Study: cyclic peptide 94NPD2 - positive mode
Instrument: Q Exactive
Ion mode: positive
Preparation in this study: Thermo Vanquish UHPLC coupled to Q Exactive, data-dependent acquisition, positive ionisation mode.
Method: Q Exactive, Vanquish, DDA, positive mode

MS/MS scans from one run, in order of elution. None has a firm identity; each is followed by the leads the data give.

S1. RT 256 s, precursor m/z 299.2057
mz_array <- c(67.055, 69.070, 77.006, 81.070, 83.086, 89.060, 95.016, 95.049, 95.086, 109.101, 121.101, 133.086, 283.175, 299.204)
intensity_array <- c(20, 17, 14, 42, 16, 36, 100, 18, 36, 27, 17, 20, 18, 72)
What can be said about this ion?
Low-mass fragments fit 121.101 C9H13+, 109.101 C8H13+, 95.086 C7H11+, 89.060 C4H9O2+, 83.086 C6H11+, 81.070 C6H9+, 69.070 C5H9+, 67.055 C5H7+. Often a marker: 89.060 (polyethylene glycol unit); isomers are possible.

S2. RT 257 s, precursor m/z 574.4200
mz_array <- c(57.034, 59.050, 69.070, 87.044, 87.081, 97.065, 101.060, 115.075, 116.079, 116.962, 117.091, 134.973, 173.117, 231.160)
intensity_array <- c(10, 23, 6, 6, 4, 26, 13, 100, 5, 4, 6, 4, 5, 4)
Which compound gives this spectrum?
Low-mass fragments fit 117.091 C6H13O2+, 87.044 C4H7O2+, 69.070 C5H9+, 59.050 C3H7O+, 57.034 C3H5O+.

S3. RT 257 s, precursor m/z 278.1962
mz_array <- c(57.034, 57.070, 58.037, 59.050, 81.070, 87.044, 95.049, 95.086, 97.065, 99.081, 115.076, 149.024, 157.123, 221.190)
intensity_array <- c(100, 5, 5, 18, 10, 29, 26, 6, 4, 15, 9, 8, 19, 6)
ann <- c("C3H5O+", "C4H9+", NA, "C3H7O+", "C6H9+ (C7H19NO5 lost)", "C4H7O2+ (C9H21NO3 lost)", "C6H7O+ (C7H21NO4 lost)", "C7H11+ (C6H17NO5 lost)", NA, "C6H11O+ (C7H17NO4 lost)", "C6H11O2+ (C7H17NO3 lost)", NA, "C9H17O2+ (C4H11NO3 lost)", NA)
What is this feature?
Ion formula probably C13H28NO5+. Estimated probability 0.82.
